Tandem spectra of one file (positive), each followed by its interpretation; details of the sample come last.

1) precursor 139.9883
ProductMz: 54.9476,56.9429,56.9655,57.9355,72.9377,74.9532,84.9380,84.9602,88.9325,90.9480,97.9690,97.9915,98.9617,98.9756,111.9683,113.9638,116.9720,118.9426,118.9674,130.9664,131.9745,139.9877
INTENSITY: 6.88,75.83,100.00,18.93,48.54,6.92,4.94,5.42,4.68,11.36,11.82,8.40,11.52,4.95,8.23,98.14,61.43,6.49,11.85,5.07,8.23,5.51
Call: Reads as inorganic or metal-containing ion. Observed at 2.0 min.

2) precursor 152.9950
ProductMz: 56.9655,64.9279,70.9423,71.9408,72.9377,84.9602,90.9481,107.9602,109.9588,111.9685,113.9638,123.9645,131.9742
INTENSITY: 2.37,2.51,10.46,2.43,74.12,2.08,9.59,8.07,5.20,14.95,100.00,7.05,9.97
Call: Reads as inorganic or metal-containing ion. Observed at 2.0 min.

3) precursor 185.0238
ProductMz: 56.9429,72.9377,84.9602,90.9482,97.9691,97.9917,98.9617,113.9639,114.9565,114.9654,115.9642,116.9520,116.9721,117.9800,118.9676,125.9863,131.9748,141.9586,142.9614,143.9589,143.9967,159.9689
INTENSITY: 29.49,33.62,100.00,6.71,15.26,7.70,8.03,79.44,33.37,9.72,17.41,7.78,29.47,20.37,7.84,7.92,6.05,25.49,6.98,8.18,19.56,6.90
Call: Reads as inorganic or metal-containing ion. Observed at 2.1 min.

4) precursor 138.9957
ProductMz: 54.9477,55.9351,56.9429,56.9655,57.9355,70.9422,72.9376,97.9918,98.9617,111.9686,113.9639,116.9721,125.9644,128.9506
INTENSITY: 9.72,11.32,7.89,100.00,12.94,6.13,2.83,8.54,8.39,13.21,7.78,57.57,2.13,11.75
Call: Reads as inorganic or metal-containing ion. Observed at 2.2 min.

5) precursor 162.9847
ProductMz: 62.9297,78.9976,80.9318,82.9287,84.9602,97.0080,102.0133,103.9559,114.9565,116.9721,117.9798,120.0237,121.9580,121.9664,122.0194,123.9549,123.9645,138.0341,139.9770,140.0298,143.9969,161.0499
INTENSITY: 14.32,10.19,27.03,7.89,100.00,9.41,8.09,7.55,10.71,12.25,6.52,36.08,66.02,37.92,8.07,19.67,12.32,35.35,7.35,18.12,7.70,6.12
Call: Reads as inorganic or metal-containing ion. Observed at 2.0 min.

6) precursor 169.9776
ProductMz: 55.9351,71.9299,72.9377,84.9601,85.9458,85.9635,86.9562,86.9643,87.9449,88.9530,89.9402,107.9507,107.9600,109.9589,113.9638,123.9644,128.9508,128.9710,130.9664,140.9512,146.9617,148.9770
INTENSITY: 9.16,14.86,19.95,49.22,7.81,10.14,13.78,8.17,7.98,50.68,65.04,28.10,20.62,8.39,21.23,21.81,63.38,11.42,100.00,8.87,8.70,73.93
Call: Reads as inorganic or metal-containing ion. Observed at 2.1 min.

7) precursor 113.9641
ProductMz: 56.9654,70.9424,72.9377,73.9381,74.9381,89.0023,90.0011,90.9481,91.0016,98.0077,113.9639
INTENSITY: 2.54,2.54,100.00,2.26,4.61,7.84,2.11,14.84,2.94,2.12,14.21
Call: Reads as inorganic or metal-containing ion. Observed at 2.0 min.

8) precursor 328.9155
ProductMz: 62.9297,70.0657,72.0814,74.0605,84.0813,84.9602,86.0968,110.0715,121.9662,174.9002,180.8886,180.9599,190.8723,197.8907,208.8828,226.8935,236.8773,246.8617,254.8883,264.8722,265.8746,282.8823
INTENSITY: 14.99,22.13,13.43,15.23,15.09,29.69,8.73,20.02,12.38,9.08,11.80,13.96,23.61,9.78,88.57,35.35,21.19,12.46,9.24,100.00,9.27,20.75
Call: Reads as inorganic or metal-containing ion. Observed at 2.1 min.

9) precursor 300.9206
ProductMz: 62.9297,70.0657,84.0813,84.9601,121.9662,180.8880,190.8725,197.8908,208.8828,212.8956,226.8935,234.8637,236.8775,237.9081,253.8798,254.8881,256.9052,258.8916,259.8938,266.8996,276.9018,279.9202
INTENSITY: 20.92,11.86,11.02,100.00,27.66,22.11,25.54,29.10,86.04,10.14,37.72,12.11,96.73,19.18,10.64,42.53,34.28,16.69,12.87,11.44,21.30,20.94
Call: Reads as inorganic or metal-containing ion. Observed at 2.1 min.

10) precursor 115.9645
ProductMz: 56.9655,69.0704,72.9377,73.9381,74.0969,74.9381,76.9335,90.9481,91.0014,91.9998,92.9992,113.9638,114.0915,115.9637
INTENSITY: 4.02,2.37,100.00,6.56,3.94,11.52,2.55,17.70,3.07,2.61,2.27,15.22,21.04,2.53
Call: Reads as inorganic or metal-containing ion. Observed at 2.2 min.

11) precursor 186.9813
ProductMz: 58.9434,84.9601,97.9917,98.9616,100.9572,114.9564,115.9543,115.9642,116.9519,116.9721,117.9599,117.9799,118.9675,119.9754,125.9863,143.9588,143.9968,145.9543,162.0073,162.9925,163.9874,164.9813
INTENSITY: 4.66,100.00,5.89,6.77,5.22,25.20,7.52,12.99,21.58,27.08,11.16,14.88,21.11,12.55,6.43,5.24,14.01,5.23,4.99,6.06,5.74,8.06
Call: Reads as inorganic or metal-containing ion. Observed at 2.1 min.

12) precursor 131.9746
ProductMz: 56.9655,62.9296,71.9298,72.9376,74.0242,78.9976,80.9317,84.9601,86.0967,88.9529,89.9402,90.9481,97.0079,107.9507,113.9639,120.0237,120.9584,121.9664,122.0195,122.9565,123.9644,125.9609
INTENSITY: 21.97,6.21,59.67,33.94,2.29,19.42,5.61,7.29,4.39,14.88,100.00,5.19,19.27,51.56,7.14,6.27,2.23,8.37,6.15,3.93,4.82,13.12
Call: Reads as inorganic or metal-containing ion. Observed at 2.1 min.

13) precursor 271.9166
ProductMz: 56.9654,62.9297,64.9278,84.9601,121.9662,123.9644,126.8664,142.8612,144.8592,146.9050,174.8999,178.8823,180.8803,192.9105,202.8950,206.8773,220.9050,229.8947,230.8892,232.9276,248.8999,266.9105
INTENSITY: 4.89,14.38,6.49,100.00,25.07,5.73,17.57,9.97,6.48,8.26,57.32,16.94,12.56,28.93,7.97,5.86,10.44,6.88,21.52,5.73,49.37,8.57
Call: Reads as inorganic or metal-containing ion. Observed at 2.1 min.

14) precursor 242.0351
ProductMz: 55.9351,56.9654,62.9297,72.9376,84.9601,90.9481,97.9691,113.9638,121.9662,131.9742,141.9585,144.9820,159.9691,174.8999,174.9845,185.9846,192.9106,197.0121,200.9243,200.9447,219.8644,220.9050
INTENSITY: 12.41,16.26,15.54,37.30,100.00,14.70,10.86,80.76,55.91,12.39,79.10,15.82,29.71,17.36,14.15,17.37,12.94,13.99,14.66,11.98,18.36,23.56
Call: Reads as inorganic or metal-containing ion. Observed at 2.2 min.

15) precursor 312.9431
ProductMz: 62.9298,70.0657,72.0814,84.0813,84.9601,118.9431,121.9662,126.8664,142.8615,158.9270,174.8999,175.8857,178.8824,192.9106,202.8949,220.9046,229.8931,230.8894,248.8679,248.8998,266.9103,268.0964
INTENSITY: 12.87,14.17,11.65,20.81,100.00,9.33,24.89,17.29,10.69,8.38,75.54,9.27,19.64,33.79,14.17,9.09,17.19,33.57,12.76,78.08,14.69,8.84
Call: Reads as inorganic or metal-containing ion. Observed at 2.1 min.

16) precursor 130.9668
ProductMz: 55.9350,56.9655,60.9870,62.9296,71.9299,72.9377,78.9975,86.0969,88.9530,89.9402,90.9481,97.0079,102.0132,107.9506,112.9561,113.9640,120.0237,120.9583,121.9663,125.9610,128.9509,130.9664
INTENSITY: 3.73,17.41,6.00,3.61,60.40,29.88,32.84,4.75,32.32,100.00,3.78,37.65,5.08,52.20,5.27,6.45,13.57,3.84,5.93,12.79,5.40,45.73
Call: Reads as iron adduct ion (FeC2H5NO2+). Observed at 2.1 min.

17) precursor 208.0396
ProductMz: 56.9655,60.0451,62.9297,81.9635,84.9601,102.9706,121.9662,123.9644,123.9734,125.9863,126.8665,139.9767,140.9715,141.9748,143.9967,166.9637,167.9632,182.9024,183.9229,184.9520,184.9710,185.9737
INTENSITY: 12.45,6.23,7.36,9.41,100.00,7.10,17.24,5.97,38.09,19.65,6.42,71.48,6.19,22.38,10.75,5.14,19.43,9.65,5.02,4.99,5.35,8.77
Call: Reads as inorganic or metal-containing ion. Observed at 2.0 min.

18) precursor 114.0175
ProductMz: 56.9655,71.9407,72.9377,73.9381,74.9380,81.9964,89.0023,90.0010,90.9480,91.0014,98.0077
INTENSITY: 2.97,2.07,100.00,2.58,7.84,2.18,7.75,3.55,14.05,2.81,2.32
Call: Reads as inorganic or metal-containing ion. Observed at 2.0 min.

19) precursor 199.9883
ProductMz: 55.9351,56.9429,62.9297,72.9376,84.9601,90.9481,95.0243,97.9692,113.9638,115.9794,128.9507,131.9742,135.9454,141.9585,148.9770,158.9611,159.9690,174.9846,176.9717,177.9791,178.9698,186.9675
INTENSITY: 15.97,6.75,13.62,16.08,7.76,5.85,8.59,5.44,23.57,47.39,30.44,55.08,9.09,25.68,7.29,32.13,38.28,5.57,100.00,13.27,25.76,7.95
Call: Reads as inorganic or metal-containing ion. Observed at 2.2 min.

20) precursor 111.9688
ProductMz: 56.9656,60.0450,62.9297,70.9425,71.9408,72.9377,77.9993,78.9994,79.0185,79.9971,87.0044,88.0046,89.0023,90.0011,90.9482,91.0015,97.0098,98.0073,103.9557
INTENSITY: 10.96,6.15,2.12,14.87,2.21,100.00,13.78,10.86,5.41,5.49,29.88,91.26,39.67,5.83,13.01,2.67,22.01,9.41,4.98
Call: No annotation. Observed at 2.0 min.

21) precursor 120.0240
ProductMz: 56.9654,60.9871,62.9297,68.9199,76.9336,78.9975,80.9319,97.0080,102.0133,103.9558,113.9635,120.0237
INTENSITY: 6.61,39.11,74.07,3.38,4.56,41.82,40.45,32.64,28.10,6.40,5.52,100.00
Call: Reads as inorganic or metal-containing ion. Observed at 2.1 min.

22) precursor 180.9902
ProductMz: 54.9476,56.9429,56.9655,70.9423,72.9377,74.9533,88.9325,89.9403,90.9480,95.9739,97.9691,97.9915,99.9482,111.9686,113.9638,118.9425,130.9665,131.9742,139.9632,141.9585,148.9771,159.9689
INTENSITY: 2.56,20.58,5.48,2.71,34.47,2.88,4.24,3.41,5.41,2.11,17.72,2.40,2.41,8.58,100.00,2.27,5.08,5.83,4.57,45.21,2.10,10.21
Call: Reads as inorganic or metal-containing ion. Observed at 2.1 min.

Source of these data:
Acquired on: Q Exactive Plus
Run type: standard
Method: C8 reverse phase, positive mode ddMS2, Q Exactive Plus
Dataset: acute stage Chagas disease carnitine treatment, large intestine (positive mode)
